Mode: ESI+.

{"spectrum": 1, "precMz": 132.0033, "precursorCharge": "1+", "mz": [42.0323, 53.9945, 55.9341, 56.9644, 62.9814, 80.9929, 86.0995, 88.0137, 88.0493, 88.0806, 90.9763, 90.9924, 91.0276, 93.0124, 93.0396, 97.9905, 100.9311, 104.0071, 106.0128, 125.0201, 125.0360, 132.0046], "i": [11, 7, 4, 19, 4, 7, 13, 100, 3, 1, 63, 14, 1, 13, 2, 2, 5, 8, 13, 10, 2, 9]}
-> Likely salt cluster ion: C3H4NO2Na2+. A better scan would help confirm this. Estimated probability 0.95. It comes off at 3.1 min.

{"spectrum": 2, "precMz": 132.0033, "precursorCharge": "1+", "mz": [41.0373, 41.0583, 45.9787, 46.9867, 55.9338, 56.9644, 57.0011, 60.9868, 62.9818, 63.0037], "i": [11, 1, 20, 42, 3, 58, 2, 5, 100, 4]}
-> Reads as inorganic or metal-containing ion. Estimated probability 0.80. It comes off at 3.1 min.

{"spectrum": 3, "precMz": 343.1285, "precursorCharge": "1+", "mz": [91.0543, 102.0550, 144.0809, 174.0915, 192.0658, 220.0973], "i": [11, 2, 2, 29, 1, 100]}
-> C18H19N2O5+; most likely C18H18N2O5 as [M+H]+. No structure assigned. Estimated probability 0.78. It comes off at 3.1 min.
Possible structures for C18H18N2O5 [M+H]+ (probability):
- COC(=O)C1=C(C)NC2=C(C(=O)CCC2)C1c1ccc([N+](=O)[O-])cc1 0.14
- COC(=O)C1=C(C)NC2=C(C(=O)CCC2)C1c1cccc([N+](=O)[O-])c1 0.06
- not listed 0.80
Fragment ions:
- 220.0973 = C12H14NO3+
- 174.0915 = C11H12NO+
- 91.0543 = C7H7+

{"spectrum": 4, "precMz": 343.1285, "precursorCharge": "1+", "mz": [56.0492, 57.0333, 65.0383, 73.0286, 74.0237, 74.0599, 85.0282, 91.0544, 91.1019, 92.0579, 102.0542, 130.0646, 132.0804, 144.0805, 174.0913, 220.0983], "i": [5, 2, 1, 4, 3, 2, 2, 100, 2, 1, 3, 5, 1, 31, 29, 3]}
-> C18H19N2O5+; most likely C18H18N2O5 as [M+H]+. No structure assigned. A better scan would help confirm this. Estimated probability 0.73. It comes off at 3.1 min.
Possible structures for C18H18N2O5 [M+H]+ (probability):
- COC(=O)C1=C(C)NC2=C(C(=O)CCC2)C1c1ccc([N+](=O)[O-])cc1 0.11
- COC(=O)C1=C(C)NC2=C(C(=O)CCC2)C1c1cccc([N+](=O)[O-])c1 0.05
- not listed 0.84
Fragment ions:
- 174.0913 = C11H12NO+
- 144.0805 = C10H10N+
- 130.0646 = C9H8N+
- 91.0544 = C7H7+
- 56.0492 = C3H6N+

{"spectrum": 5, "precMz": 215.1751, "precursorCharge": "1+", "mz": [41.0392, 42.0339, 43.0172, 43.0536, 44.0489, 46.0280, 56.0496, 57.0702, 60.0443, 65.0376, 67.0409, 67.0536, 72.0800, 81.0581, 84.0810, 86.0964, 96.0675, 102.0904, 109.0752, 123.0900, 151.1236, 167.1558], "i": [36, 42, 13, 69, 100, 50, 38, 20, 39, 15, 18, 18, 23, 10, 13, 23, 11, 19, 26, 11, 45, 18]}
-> Tentative composition C11H23N2O2+. Estimated probability 0.82. It comes off at 3.1 min.
Fragment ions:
- 109.0752 = C6H9N2+
- 102.0904 = C5H12NO+
- 86.0964 = C5H12N+
- 84.0810 = C5H10N+
- 72.0800 = C4H10N+
- 67.0536 = C5H7+
- 65.0376 = C5H5+
- 60.0443 = C2H6NO+
- 57.0702 = C4H9+
- 56.0496 = C3H6N+
- 46.0280 = CH4NO+
- 44.0489 = C2H6N+
- 43.0536 = C3H7+
- 43.0172 = C2H3O+
- 42.0339 = C2H4N+
- 41.0392 = C3H5+

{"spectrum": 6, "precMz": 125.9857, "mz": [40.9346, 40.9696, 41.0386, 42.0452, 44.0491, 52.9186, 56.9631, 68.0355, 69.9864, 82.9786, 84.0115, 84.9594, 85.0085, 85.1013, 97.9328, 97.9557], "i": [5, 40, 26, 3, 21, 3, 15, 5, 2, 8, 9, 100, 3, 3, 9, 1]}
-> Reads as inorganic or metal-containing ion. Estimated probability 0.80. It comes off at 3.1 min.

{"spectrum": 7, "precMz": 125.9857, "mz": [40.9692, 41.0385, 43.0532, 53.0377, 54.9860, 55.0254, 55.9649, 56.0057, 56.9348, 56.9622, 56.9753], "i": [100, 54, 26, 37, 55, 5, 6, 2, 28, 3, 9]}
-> Reads as inorganic or metal-containing ion. A better scan would help confirm this. Estimated probability 0.76. It comes off at 3.1 min.

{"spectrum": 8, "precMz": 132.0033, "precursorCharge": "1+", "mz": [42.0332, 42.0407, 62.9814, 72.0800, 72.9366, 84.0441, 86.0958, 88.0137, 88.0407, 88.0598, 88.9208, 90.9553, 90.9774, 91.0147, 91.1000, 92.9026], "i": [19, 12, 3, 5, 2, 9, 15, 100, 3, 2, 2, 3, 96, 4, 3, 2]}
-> Likely salt cluster ion: C3H4NO2Na2+. A better scan would help confirm this. Estimated probability 0.95. It comes off at 3.1 min.

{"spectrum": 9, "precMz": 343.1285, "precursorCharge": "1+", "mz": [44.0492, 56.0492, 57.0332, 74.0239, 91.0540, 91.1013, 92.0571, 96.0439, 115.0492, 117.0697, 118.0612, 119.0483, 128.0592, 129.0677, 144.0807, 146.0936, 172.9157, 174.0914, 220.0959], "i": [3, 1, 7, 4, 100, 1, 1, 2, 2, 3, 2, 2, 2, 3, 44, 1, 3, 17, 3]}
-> C18H19N2O5+; most likely C18H18N2O5 as [M+H]+. No structure assigned. A better scan would help confirm this. Estimated probability 0.72. It comes off at 3.1 min.
Possible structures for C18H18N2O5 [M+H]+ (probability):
- COC(=O)C1=C(C)NC2=C(C(=O)CCC2)C1c1ccc([N+](=O)[O-])cc1 0.11
- COC(=O)C1=C(C)NC2=C(C(=O)CCC2)C1c1cccc([N+](=O)[O-])c1 0.05
- not listed 0.84
Fragment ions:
- 174.0914 = C11H12NO+
- 144.0807 = C10H10N+
- 91.0540 = C7H7+
- 57.0332 = C3H5O+

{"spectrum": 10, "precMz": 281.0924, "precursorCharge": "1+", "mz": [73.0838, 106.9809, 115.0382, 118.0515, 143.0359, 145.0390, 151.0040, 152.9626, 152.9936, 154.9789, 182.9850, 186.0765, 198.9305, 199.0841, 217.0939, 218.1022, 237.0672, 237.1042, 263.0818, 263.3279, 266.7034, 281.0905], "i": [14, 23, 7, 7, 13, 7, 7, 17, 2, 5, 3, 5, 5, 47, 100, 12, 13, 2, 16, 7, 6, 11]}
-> Tentative composition C11H18N2NaO3S+. Estimated probability 0.57. It comes off at 3.1 min.
Fragment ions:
- 281.0905 = C11H18N2NaO3S+ precursor
- 263.0818 = C11H16N2NaO2S+
- 237.0672 = C9H14N2NaO2S+
- 218.1022 = C10H15N2NaO2+•
- 217.0939 = C10H14N2NaO2+
- 145.0390 = C8H5N2O+
- 143.0359 = C9H5NO+•
- 115.0382 = C5H7O3+

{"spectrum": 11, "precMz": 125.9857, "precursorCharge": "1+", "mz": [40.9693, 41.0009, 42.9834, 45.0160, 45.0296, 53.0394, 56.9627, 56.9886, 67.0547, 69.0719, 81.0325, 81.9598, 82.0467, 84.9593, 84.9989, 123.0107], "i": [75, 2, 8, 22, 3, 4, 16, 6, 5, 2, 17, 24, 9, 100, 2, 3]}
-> Reads as inorganic or metal-containing ion. Estimated probability 0.80. It comes off at 3.2 min.

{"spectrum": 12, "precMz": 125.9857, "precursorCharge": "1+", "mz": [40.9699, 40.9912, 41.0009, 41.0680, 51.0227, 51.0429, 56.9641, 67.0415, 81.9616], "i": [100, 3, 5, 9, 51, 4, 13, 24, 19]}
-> Reads as inorganic or metal-containing ion. A better scan would help confirm this. Estimated probability 0.78. It comes off at 3.2 min.

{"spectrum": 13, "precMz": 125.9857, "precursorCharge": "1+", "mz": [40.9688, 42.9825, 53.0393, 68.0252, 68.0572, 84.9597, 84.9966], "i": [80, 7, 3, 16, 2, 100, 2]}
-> Reads as inorganic or metal-containing ion. Estimated probability 0.80. It comes off at 3.2 min.

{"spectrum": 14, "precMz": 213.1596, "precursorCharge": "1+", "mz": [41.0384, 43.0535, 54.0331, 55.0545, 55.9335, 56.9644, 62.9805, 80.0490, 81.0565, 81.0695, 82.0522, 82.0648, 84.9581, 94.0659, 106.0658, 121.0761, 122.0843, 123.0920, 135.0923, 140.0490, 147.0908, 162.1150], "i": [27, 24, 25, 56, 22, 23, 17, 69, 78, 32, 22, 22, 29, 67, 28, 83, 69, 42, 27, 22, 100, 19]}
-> Tentative composition C11H21N2O2+. Estimated probability 0.74. It comes off at 3.2 min.
Fragment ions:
- 162.1150 = C10H14N2+•
- 147.0908 = C9H11N2+
- 123.0920 = C7H11N2+
- 122.0843 = C7H10N2+•
- 106.0658 = C7H8N+
- 94.0659 = C6H8N+
- 82.0648 = C5H8N+
- 81.0695 = C6H9+
- 80.0490 = C5H6N+
- 55.0545 = C4H7+
- 54.0331 = C3H4N+
- 43.0535 = C3H7+
- 41.0384 = C3H5+

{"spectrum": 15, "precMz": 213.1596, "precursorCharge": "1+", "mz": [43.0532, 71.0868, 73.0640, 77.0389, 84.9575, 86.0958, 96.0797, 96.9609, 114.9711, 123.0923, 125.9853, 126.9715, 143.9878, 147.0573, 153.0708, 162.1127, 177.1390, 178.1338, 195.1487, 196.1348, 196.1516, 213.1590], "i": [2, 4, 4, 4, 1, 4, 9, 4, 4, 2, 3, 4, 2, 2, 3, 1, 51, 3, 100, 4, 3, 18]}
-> Tentative composition C11H21N2O2+. Estimated probability 0.88. It comes off at 3.2 min.
Fragment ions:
- 213.1590 = C11H21N2O2+ precursor
- 195.1487 = C11H19N2O+
- 177.1390 = C11H17N2+
- 96.0797 = C6H10N+

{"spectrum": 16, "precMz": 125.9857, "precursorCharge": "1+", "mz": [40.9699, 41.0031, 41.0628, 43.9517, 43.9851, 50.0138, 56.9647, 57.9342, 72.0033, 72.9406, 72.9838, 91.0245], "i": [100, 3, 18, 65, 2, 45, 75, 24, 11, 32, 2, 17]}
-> Reads as inorganic or metal-containing ion. Estimated probability 0.80. It comes off at 3.2 min.

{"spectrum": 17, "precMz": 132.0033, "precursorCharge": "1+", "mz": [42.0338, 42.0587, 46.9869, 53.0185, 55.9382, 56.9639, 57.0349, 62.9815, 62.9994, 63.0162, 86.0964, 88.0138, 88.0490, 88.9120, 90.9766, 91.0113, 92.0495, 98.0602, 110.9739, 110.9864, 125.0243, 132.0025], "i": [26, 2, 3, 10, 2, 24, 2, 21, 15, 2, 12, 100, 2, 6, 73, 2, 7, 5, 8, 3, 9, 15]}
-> Likely salt cluster ion: C3H4NO2Na2+. A better scan would help confirm this. Estimated probability 0.94. It comes off at 3.2 min.

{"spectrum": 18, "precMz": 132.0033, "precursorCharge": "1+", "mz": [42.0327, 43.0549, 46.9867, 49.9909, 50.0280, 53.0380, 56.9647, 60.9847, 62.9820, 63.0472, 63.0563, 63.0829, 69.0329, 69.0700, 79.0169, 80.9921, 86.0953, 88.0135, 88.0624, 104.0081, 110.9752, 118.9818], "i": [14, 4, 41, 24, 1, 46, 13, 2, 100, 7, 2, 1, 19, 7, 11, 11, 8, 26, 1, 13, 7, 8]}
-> Reads as inorganic or metal-containing ion. A better scan would help confirm this. Estimated probability 0.78. It comes off at 3.2 min.

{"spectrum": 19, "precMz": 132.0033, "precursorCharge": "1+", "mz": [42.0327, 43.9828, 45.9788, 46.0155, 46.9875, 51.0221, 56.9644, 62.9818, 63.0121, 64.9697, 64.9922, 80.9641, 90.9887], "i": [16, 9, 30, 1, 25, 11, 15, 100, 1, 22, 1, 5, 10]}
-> Reads as inorganic or metal-containing ion. Estimated probability 0.80. It comes off at 3.2 min.

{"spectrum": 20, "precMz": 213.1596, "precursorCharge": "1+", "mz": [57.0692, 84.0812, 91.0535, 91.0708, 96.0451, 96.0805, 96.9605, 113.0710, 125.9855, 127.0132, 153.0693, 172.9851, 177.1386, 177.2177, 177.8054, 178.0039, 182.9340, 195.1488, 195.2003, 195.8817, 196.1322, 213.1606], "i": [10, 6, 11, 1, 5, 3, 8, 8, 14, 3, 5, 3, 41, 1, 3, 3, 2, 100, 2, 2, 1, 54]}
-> Tentative composition C11H21N2O2+. Estimated probability 0.88. It comes off at 3.3 min.
Fragment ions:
- 213.1606 = C11H21N2O2+ precursor
- 195.1488 = C11H19N2O+
- 177.1386 = C11H17N2+
- 113.0710 = C5H9N2O+
- 96.0451 = C5H6NO+
- 91.0535 = C7H7+
- 84.0812 = C5H10N+
- 57.0692 = C4H9+

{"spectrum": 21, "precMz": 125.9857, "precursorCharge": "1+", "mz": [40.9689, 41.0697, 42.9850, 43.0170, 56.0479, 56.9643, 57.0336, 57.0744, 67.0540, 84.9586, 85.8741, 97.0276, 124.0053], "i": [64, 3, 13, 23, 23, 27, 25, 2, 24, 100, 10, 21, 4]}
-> Reads as inorganic or metal-containing ion. A better scan would help confirm this. Estimated probability 0.78. It comes off at 3.3 min.

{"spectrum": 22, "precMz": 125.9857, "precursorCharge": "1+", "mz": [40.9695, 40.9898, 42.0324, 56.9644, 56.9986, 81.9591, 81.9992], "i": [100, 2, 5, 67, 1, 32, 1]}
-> Reads as inorganic or metal-containing ion. Estimated probability 0.80. It comes off at 3.3 min.

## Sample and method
Species: Aspergillus section Flavi
Instrument: Agilent Quadrupole Time-of-Flight LC/MS
Material: agar culture plugs
Extract: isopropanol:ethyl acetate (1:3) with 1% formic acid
Medium: Czapek yeast agar (CYA)
Time: 7 days
Dataset: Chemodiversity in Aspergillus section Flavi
